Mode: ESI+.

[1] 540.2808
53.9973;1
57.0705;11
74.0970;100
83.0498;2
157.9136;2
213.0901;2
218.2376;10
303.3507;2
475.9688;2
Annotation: Low-mass fragments fit 74.0970 C4H12N+, 57.0705 C4H9+. Formula candidates: C27H42NO10+, score 0.62. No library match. Eluted at 7.3 min.

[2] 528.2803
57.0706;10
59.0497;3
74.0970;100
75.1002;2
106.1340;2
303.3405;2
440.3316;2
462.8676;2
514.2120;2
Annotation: Low-mass fragments fit 74.0970 C4H12N+. Formula candidates: C26H42NO10+, score 0.57. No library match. Eluted at 7.0 min.

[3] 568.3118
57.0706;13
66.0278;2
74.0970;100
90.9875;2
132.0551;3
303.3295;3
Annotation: Low-mass fragments fit 74.0970 C4H12N+. Formula candidates: C29H46NO10+, score 0.26. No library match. Eluted at 7.7 min.

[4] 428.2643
57.0705;11 C4H9+
74.0970;100 C4H12N+
83.0499;10 C5H7O+
95.0494;6 C6H7O+
95.0853;7 C7H11+
114.0916;99 C6H12NO+
165.0912;19 C10H13O2+
197.1160;8
214.0995;7
303.3333;9
Annotation: Ion formula probably C22H38NO7+. Another ion of the same compound would help confirm this. Eluted at 7.8 min.

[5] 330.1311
57.0707;2
74.0970;7 C4H12N+
81.0316;13 C3H6NaO+
135.0822;2
145.0264;2
150.0527;100 C6H9NNaO2+
208.0940;23
255.9818;2
270.1569;2
330.1314;81 C16H21NNaO5+ (precursor)
Annotation: Ion formula probably C16H21NNaO5+. Eluted at 7.7 min.

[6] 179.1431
81.0704;12 C6H9+ (C6H10O lost)
95.0862;14 C7H11+ (C5H8O lost)
105.0701;7 C8H9+ (C4H10O lost)
109.0653;19 C7H9O+ (C5H10 lost)
119.0858;9 C9H11+ (C3H8O lost)
137.9224;11
155.9332;13
155.9745;10
164.0837;16
179.1431;100 C12H19O+ (precursor)
Annotation: Likely formula C12H18O ([M+H]+, ion C12H19O+). Eluted at 8.8 min.

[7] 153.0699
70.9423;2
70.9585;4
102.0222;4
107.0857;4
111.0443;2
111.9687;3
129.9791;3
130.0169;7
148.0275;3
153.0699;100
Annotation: Composition C12H9+; not identified further. Possibly formed in the source. Eluted at 8.1 min.

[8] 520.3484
51.9175;2
57.0706;11 C4H9+
74.0971;100
217.8529;16
248.9931;2
303.3428;3
392.6643;2
Annotation: Ion formula probably C26H50NO9+. This scan alone may not settle the call. Eluted at 8.7 min.

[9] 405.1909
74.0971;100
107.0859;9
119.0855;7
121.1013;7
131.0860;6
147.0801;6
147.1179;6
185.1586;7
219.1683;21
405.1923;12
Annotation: Low-mass fragments fit 131.0860 C10H11+, 121.1013 C9H13+, 119.0855 C9H11+, 107.0859 C8H11+, 74.0971 C4H12N+. No confident formula. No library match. Eluted at 7.7 min.

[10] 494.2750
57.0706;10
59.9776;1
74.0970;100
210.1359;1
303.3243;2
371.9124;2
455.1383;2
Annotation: Low-mass fragments fit 74.0970 C4H12N+. Formula candidates: C26H40NO8+, score 0.40. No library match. Eluted at 7.2 min.

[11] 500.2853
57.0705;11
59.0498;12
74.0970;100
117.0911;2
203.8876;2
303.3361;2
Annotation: Formula candidates: C25H42NO9+, score 0.77. Under C25H42NO9+: main product ions: 59.0498 C3H7O+, 57.0705 C4H9+. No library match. Eluted at 7.1 min.

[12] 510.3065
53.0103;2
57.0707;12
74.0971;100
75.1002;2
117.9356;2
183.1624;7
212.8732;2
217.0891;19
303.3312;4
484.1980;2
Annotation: Low-mass fragments fit 74.0971 C4H12N+. Formula candidates: C27H44NO8+, score 0.42. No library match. Eluted at 8.2 min.

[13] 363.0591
69.0340;12 C4H5O+
156.0943;9
219.0965;13
219.1221;14
220.1236;10
234.9752;100 C11H8BrO+
247.0112;9
275.0425;9
317.0534;12
345.0463;15
Annotation: Likely formula C18H19BrO3 ([M+H]+, ion C18H20BrO3+). Eluted at 8.7 min.

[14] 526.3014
56.9851;1
57.0705;11 C4H9+
74.0970;100 C4H12N+
89.9417;2
121.9468;2
217.2019;2
217.2271;14
258.7571;2
303.3276;3
385.2145;2
Annotation: Ion formula probably C27H44NO9+. Another ion of the same compound would help confirm this. Eluted at 7.4 min.

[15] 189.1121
55.0548;16 C4H7+
69.0704;22 C5H9+
83.0861;100 C6H11+
105.0704;22 C8H9+ (CH8O4 lost)
111.0809;41 C7H11O+ (C2H6O3 lost)
119.0854;14
133.1008;19
139.0752;14 C8H11O2+ (CH6O2 lost)
143.0854;19
161.0955;16
Annotation: [M+H]+ of C9H16O4; a weak lead is Azelaic acid, O=C(O)CCCCCCCC(=O)O or something close to it. Eluted at 7.5 min.
Possible structures for C9H16O4 [M+H]+ (probability): Suberic acid monomethyl ester, COC(=O)CCCCCCC(=O)O: 0.08; Azelaic acid, O=C(O)CCCCCCCC(=O)O: 0.04; not listed: 0.88

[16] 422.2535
57.0704;10 C4H9+
74.0970;100 C4H12N+
134.1052;3
189.1611;3
217.9814;20
291.1932;3
303.3352;5
Annotation: Composition C23H36NO6+; not identified further. This scan alone may not settle the call. Eluted at 8.0 min.

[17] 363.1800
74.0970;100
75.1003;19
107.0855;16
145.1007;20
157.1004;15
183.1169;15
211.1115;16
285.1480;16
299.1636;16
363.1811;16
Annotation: Ion formula probably C20H27O6+. This spectrum alone may not be enough to confirm it. Eluted at 7.0 min.

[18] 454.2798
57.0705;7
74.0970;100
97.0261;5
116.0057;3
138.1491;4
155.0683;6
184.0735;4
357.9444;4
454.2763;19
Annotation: Low-mass fragments fit 74.0970 C4H12N+, 57.0705 C4H9+. No confident formula. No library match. Eluted at 8.3 min.

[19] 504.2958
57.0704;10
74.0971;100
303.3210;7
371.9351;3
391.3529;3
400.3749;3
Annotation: Low-mass fragments fit 74.0971 C4H12N+, 57.0704 C4H9+. Formula candidates: C28H42NO7+, score 0.55. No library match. Eluted at 8.7 min.

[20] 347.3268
55.0185;4
57.0704;11 C4H9+
67.0548;3
74.0970;100 C4H12N+
133.1014;4 C10H13+
199.1097;4
199.1482;4
219.9399;14
269.1529;4
287.1655;4
Annotation: Ion formula probably C19H43N2O3+. Eluted at 8.7 min.

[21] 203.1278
55.0548;19 C4H7+
69.0704;21 C5H9+
83.0861;100 C6H11+
111.0808;43 C7H11O+ (C3H8O3 lost)
143.0854;15
157.1010;25
161.0961;19
175.1113;18
185.0959;12
189.1126;31 C9H17O4+ (CH2 lost)
Annotation: Composition C10H19O4+; not identified further. This scan alone may not settle the call. Eluted at 7.5 min.

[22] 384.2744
57.0705;10 C4H9+
74.0970;100 C4H12N+
76.0244;7
102.0002;7
146.8921;6
159.8161;6
217.8438;18
217.8691;29
242.8478;7
303.3289;16
Annotation: Composition C21H38NO5+; not identified further. This scan alone may not settle the call. Eluted at 8.6 min.

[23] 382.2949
57.0704;12 C4H9+
74.0970;100 C4H12N+
92.1098;2
219.1378;4
267.2637;3
303.3156;6
303.3501;3
Annotation: Ion formula probably C22H40NO4+. Eluted at 7.0 min.

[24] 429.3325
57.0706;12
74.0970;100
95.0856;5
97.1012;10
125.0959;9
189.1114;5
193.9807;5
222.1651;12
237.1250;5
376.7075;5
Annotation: Low-mass fragments fit 97.1012 C7H13+, 74.0970 C4H12N+. Formula candidates: C23H45N2O5+, score 0.25. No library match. Eluted at 8.7 min.

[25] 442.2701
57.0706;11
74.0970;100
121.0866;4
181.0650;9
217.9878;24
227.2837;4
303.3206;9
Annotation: Low-mass fragments fit 74.0970 C4H12N+. Formula candidates: C25H36N3O4+, score 0.27. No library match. Eluted at 8.6 min.

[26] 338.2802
57.0704;11 C4H9+
74.0970;100 C4H12N+
206.7243;3
218.3927;12
303.3117;3
Annotation: Likely formula C19H35N3O2 ([M+H]+, ion C19H36N3O2+). Eluted at 8.6 min.

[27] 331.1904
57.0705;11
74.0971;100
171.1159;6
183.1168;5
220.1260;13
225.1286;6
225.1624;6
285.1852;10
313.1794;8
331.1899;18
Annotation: Composition C20H27O4+; not identified further. Some main peaks are unassigned, so the spectrum may be mixed. Eluted at 8.4 min.

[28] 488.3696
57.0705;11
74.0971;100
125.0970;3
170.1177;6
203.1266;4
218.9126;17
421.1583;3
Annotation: Low-mass fragments fit 170.1177 C9H16NO2+, 74.0971 C4H12N+, 57.0705 C4H9+. Formula candidates: C25H50N3O6+, score 0.49. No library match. Eluted at 8.1 min.

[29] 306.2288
68.0499;3
70.0658;12 C4H8N+
85.0764;10 C4H9N2+
109.0889;8
113.0713;100 C5H9N2O+
177.1388;6 C11H17N2+
206.1281;3
221.1522;19 C12H19N3O+•
289.2021;57
303.3209;3
Annotation: Ion formula probably C16H28N5O+. Eluted at 7.1 min.

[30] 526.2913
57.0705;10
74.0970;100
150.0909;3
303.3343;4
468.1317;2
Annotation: Low-mass fragments fit 74.0970 C4H12N+. Formula candidates: C29H40N3O6+, score 0.10. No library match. Eluted at 8.0 min.

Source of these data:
Source given for the study: environmental samples
MS platform: Q Exactive
Preparation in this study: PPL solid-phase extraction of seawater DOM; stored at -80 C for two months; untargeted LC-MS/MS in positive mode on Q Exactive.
Setting: CTD cast seawater
Method: LC-MS/MS positive mode, Q Exactive
Material: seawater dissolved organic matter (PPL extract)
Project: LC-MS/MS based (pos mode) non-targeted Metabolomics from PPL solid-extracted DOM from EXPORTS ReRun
